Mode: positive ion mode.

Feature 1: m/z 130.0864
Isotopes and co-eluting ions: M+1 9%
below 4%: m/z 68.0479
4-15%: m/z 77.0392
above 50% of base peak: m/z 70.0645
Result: Best ion formula, uncertain: C6H12NO2+. (p = 0.88). RT 1.2 min.
Ranked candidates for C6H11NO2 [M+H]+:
  O=C(O)CC1CCCN1 (0.09)
  Methyl D-prolinate, COC(=O)C1CCCN1 (0.06)
  other (0.85)
Assigned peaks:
  m/z 77.0392 C6H5+ loss of 2 H2O + NH3
  m/z 70.0645 C4H8N+ loss of C2H4O2

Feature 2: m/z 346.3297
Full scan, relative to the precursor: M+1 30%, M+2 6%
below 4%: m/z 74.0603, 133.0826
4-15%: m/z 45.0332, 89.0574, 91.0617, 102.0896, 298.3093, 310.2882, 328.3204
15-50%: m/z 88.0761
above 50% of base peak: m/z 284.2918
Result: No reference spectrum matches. Ranked ion formulas (unconfirmed): C20H44NO3+, score 0.70. Assuming C20H44NO3+: fragment formulas: 328.3204 C20H42NO2+, 298.3093 C19H40NO+, 284.2918 C18H38NO+, 88.0761 C4H10NO+, 45.0332 C2H5O+. RT 1.2 min.

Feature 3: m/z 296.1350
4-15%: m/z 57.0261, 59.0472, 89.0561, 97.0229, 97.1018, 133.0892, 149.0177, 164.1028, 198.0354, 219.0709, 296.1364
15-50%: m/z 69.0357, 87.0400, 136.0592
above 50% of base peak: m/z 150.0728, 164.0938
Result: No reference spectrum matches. Formula: undetermined. Precursor loses C5H8O4 to 164.0938. Fragments with one fitting formula: 97.1018 C7H13+. The spectrum may be mixed. RT 1.1 min.

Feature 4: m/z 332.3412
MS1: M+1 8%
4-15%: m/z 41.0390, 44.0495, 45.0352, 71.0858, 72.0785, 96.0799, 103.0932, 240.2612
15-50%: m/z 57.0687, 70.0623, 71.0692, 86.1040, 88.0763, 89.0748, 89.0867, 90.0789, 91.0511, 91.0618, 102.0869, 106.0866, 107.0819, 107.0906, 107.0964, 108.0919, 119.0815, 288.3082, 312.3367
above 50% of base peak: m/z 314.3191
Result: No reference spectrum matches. Formula: undetermined. Precursor loses HF to 312.3367. Fragments with one fitting formula: 106.0866 C4H12NO2+, 88.0763 C4H10NO+, 71.0858 C5H11+, 57.0687 C4H9+, 44.0495 C2H6N+, 41.0390 C3H5+. RT 1.1 min.

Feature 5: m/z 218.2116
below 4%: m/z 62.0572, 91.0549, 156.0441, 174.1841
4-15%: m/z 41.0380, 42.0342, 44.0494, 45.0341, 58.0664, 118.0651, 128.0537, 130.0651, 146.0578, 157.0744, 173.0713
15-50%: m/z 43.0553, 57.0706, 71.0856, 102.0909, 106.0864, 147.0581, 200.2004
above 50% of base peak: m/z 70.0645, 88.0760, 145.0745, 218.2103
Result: C12H28NO2+; most likely C12H27NO2 as [M+H]+. No structure assigned. (p = 0.80). RT 1.3 min.
Ranked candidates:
  2-[2-hydroxyethyl(octyl)amino]ethanol, CCCCCCCCN(CCO)CCO as [M+H]+ (0.45)
  Dodecanoic acid, CCCCCCCCCCCC(=O)O as [M+NH4]+ (0.06)
  other (0.49)
Assigned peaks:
  m/z 218.2103 C12H28NO2+ (precursor)
  m/z 200.2004 C12H26NO+ loss of H2O
  m/z 106.0864 C4H12NO2+
  m/z 102.0909 C5H12NO+
  m/z 88.0760 C4H10NO+
  m/z 71.0856 C5H11+
  m/z 70.0645 C4H8N+
  m/z 58.0664 C3H8N+
  m/z 57.0706 C4H9+
  m/z 45.0341 C2H5O+
  m/z 44.0494 C2H6N+
  m/z 43.0553 C3H7+
  m/z 42.0342 C2H4N+
  m/z 41.0380 C3H5+

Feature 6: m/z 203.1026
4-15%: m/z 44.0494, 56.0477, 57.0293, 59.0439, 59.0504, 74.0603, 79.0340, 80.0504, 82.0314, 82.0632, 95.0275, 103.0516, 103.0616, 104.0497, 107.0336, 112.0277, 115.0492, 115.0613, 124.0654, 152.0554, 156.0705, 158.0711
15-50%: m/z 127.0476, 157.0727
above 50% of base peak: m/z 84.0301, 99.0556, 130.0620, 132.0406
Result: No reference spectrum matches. Formula: undetermined. Fragments with one fitting formula: 115.0492 C4H7N2O2+, 99.0556 C4H7N2O+, 80.0504 C5H6N+, 74.0603 C3H8NO+, 59.0504 C3H7O+, 44.0494 C2H6N+. RT 1.3 min.

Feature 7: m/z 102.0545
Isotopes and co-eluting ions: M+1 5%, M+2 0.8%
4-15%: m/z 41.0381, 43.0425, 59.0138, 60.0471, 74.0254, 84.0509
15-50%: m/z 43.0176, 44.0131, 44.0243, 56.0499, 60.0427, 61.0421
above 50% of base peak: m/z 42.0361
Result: Best ion formula, uncertain: C4H8NO2+. This scan alone may not settle the call. Much of the strong signal is not assigned to this ion. RT 1.1 min.

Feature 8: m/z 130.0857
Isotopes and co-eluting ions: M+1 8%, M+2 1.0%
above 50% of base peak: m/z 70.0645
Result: Best ion formula, uncertain: C6H12NO2+. (p = 0.88). RT 1.2 min.
Ranked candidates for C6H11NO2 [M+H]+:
  O=C(O)CC1CCCN1 (0.09)
  Methyl D-prolinate, COC(=O)C1CCCN1 (0.06)
  other (0.85)
Assigned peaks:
  m/z 70.0645 C4H8N+ loss of C2H4O2

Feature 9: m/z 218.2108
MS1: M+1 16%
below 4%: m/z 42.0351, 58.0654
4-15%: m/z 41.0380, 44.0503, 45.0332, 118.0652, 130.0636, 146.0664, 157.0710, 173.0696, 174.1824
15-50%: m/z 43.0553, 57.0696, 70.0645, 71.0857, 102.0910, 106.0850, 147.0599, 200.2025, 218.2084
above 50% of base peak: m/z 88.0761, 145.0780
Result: C12H28NO2+; most likely C12H27NO2 as [M+H]+. No structure assigned. (p = 0.91). RT 1.3 min.
Ranked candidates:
  2-[2-hydroxyethyl(octyl)amino]ethanol, CCCCCCCCN(CCO)CCO as [M+H]+ (0.48)
  Dodecanoic acid, CCCCCCCCCCCC(=O)O as [M+NH4]+ (0.07)
  other (0.45)
Assigned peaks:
  m/z 200.2025 C12H26NO+ loss of H2O
  m/z 106.0850 C4H12NO2+
  m/z 102.0910 C5H12NO+
  m/z 88.0761 C4H10NO+
  m/z 71.0857 C5H11+
  m/z 70.0645 C4H8N+
  m/z 57.0696 C4H9+
  m/z 45.0332 C2H5O+
  m/z 44.0503 C2H6N+
  m/z 43.0553 C3H7+
  m/z 41.0380 C3H5+

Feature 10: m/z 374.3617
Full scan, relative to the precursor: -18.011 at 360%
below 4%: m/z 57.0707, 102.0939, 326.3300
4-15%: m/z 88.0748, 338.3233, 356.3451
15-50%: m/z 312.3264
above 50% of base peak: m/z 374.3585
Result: C22H48NO3+; most likely C22H47NO3 as [M+H]+. No structure assigned. This scan alone may not settle the call. (p = 0.90). RT 1.2 min.
Ranked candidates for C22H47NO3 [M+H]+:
  2-[hexadecyl-[2-(2-hydroxyethoxy)ethyl]amino]ethanol, CCCCCCCCCCCCCCCCN(CCO)CCOCCO (0.37)
  other (0.63)
Assigned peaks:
  m/z 374.3585 C22H48NO3+ (precursor)
  m/z 312.3264 C20H42NO+ loss of C2H6O2
  m/z 88.0748 C4H10NO+

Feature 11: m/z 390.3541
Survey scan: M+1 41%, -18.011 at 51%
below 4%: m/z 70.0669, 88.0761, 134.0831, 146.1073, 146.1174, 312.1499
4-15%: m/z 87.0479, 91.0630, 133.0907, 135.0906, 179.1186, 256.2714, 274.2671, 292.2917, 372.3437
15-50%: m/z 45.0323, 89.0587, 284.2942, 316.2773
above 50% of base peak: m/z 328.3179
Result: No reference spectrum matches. Ranked ion formulas (unconfirmed): C22H48NO4+, score 0.48. Fragments with one fitting formula: 89.0587 C4H9O2+, 45.0323 C2H5O+. Possible markers: 89.0587 (polyethylene glycol unit). RT 1.3 min.

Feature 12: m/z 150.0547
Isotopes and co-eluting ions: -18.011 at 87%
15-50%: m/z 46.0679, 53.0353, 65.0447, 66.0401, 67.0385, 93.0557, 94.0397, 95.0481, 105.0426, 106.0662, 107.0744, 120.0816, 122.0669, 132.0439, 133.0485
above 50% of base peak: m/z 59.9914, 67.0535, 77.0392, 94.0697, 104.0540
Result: Ion formula C8H8NO2+; adduct and structure open. Much of the strong signal is not assigned to this ion. RT 1.3 min.

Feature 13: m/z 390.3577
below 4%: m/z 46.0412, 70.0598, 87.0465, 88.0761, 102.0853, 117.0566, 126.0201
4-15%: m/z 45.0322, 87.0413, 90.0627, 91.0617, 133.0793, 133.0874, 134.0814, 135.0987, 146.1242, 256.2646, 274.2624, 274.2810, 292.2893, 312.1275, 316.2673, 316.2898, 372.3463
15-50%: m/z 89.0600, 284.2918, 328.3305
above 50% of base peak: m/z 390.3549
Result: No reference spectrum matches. Formula: undetermined. Precursor loses H2O to 372.3463. Fragments with one fitting formula: 89.0600 C4H9O2+, 88.0761 C4H10NO+, 45.0322 C2H5O+. Possible markers: 89.0600 (polyethylene glycol unit). RT 1.2 min.

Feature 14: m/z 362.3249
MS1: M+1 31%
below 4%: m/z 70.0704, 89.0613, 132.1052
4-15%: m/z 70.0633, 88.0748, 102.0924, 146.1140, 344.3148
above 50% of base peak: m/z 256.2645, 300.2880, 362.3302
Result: [M+H]+ of C20H43NO4; a weak lead is CCCCCCCCCCCCN(CCOCCO)CCOCCO or something close to it. Class: Organonitrogen compounds. (p = 0.52). RT 1.3 min.
Ranked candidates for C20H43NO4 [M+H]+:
  CCCCCCCCCCCCN(CCOCCO)CCOCCO (0.36)
  other (0.64)
Assigned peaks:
  m/z 362.3302 C20H44NO4+ (precursor)
  m/z 344.3148 C20H42NO3+ loss of H2O
  m/z 300.2880 C18H38NO2+ loss of C2H6O2
  m/z 256.2645 C16H34NO+
  m/z 102.0924 C5H12NO+
  m/z 88.0748 C4H10NO+

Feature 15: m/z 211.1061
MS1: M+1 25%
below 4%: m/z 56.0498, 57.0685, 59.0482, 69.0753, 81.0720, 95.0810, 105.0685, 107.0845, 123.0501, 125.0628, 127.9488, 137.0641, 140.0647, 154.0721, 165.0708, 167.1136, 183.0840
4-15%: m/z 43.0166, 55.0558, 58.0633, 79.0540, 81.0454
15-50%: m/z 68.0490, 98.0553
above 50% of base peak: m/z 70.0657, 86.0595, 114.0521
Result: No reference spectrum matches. Formula: undetermined. Fragments with one fitting formula: 86.0595 C4H8NO+, 70.0657 C4H8N+, 43.0166 C2H3O+. Possible markers: 70.0657 (proline immonium). RT 1.3 min.

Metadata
Source: Homo sapiens
Instrument: ABI Sciex 6600 TripleTOF
Material: Cultured cells
Genotype: circLARP2 knockout
Strain: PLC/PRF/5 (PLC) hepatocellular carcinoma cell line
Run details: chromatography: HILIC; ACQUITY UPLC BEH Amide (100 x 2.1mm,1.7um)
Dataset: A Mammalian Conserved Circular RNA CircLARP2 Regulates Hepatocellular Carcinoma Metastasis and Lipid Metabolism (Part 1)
